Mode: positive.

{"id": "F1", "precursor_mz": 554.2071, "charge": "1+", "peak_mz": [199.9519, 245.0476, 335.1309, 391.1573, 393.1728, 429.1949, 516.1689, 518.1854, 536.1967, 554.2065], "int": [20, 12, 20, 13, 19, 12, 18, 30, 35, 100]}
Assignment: Neutral losses: H2O to 536.1967, 2 H2O to 518.1854. No formula scored well. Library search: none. Observed at 350 s.

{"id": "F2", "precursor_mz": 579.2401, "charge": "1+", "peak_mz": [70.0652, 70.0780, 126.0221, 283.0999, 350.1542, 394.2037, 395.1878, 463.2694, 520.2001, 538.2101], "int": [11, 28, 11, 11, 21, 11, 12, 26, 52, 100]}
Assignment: Low-mass fragments fit 70.0652 C4H8N+. No formula scored well. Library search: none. Observed at 350 s.

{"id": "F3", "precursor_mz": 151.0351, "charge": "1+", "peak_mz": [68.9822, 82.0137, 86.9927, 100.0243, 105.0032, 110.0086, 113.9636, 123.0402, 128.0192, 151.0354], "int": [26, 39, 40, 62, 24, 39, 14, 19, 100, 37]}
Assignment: Reads as magnesium adduct ion (MgC5H7N2O2+). Confidence 0.80. Observed at 354 s.

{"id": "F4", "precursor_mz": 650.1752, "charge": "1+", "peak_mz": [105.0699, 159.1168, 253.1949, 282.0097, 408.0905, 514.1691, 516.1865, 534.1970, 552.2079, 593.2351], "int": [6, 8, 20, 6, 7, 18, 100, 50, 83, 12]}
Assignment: Low-mass fragments fit 159.1168 C12H15+, 105.0699 C8H9+. Formula candidates: C26H38NO14P2+ 0.09. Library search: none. Observed at 354 s.

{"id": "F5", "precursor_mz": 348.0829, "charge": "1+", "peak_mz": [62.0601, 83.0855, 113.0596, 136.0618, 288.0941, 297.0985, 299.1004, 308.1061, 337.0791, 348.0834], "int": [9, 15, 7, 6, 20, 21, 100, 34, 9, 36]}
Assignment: Low-mass fragments fit 136.0618 C5H6N5+, 113.0596 C6H9O2+, 83.0855 C6H11+, 62.0601 C2H8NO+. No formula scored well. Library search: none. Observed at 354 s.

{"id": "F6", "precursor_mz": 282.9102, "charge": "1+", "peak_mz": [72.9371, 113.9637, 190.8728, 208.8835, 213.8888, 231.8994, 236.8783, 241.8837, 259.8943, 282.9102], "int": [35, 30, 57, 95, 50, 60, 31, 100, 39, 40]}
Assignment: Reads as inorganic or metal-containing ion. Confidence 0.80. Observed at 355 s.

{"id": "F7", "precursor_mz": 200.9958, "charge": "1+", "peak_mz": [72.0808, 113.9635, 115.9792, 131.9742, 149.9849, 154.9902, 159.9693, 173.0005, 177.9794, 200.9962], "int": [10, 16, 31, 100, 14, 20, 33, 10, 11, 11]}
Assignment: Reads as inorganic or metal-containing ion. Confidence 0.80. Observed at 357 s.

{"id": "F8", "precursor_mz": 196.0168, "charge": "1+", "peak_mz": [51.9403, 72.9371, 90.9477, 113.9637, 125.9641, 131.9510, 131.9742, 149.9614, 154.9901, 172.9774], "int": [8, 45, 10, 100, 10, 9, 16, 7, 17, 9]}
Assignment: Reads as inorganic or metal-containing ion. Confidence 0.80. Observed at 359 s.

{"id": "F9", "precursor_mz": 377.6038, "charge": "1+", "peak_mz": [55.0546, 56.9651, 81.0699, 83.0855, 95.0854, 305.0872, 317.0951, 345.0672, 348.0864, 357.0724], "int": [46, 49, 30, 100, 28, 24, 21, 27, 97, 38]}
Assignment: Low-mass fragments fit 95.0854 C7H11+, 83.0855 C6H11+, 81.0699 C6H9+, 55.0546 C4H7+. No formula scored well. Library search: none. Observed at 359 s.

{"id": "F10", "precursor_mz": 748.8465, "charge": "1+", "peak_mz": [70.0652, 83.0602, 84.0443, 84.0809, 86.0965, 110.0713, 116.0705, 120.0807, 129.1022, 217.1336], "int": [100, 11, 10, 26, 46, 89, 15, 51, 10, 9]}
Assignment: Low-mass fragments fit 129.1022 C6H13N2O+, 120.0807 C8H10N+, 116.0705 C5H10NO2+, 110.0713 C5H8N3+, 86.0965 C5H12N+, 84.0809 C5H10N+, 84.0443 C4H6NO+, 83.0602 C4H7N2+, 70.0652 C4H8N+. No formula scored well. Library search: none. Observed at 363 s.

{"id": "F11", "precursor_mz": 618.2359, "charge": "1+", "peak_mz": [70.0652, 84.0807, 148.0039, 359.2353, 395.2557, 413.2652, 484.2510, 502.2606, 520.2722, 538.2801], "int": [4, 5, 100, 3, 36, 6, 13, 21, 39, 7], "assignment": ["", "C5H10N+", "C2H7NNaO3S+", "", "", "C24H38NaO4+", "", "C22H41NNaO10+ (loss of C4H4S2)", "C26H43NNaO6S+ (loss of H2O4S)", "C26H45NNaO7S+ (loss of SO3)"]}
Assignment: Tentatively 3-Sulfocholyltaurine, CC(CCC(=O)NCCS(=O)(=O)O)C1CCC2C3C(O)CC4CC(OS(=O)(=O)O)CCC4(C)C3CC(O)C12C or a related isomer (C26H45NO10S2, [M+Na]+). Likely class: Steroids and steroid derivatives. Confidence 0.51. Observed at 365 s.
Structure candidates for C26H45NO10S2 [M+Na]+, most likely first: 3-Sulfocholyltaurine, CC(CCC(=O)NCCS(=O)(=O)O)C1CCC2C3C(O)CC4CC(OS(=O)(=O)O)CCC4(C)C3CC(O)C12C, p=0.11 | CC(CCC(=O)NCCS(=O)(=O)O)C1CCC2C3C(OS(=O)(=O)O)CC4CC(O)CCC4(C)C3CC(O)C12C, p=0.09 | CC(CCC(=O)NCCS(=O)(=O)O)C1CCC2C3C(OS(=O)(=O)O)C(O)C4CC(O)CCC4(C)C3CCC12C, p=0.07 | something else, p=0.73

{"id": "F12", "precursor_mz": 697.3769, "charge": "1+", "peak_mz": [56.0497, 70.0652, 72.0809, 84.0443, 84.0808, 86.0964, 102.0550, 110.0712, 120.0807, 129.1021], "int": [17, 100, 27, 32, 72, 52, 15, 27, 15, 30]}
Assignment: Low-mass fragments fit 129.1021 C6H13N2O+, 120.0807 C8H10N+, 110.0712 C5H8N3+, 102.0550 C4H8NO2+, 86.0964 C5H12N+, 84.0808 C5H10N+, 84.0443 C4H6NO+, 72.0809 C4H10N+, 70.0652 C4H8N+, 56.0497 C3H6N+. No formula scored well. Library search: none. Observed at 366 s.

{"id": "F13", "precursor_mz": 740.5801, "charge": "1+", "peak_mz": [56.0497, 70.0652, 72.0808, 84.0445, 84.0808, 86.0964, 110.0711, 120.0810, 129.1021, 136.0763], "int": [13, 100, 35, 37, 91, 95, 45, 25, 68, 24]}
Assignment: Low-mass fragments fit 136.0763 C8H10NO+, 129.1021 C6H13N2O+, 120.0810 C8H10N+, 110.0711 C5H8N3+, 86.0964 C5H12N+, 84.0808 C5H10N+, 84.0445 C4H6NO+, 72.0808 C4H10N+, 70.0652 C4H8N+, 56.0497 C3H6N+. No formula scored well. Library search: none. Observed at 368 s.

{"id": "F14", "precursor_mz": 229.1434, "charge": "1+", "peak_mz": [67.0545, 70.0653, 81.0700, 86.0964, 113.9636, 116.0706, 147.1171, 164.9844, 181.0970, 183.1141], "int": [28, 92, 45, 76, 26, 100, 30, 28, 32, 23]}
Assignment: Low-mass fragments fit 86.0964 C5H12N+, 81.0700 C6H9+, 70.0653 C4H8N+, 67.0545 C5H7+. No formula scored well. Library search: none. Observed at 368 s.

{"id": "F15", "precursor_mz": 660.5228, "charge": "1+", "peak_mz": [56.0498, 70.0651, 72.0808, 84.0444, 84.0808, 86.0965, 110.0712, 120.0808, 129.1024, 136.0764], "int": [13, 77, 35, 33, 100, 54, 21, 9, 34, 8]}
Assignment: Low-mass fragments fit 129.1024 C6H13N2O+, 120.0808 C8H10N+, 110.0712 C5H8N3+, 86.0965 C5H12N+, 84.0808 C5H10N+, 84.0444 C4H6NO+, 72.0808 C4H10N+, 70.0651 C4H8N+, 56.0498 C3H6N+. No formula scored well. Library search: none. Observed at 376 s.

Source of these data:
Sample origin: Mus musculus
MS platform: Q Exactive
Material: colon contents
Treatment: Trypanosoma cruzi infection
Method: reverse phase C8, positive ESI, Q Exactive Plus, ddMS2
Time: 89 days post infection
Data set: Mice GIMap Large-Intestine Positive
Accession: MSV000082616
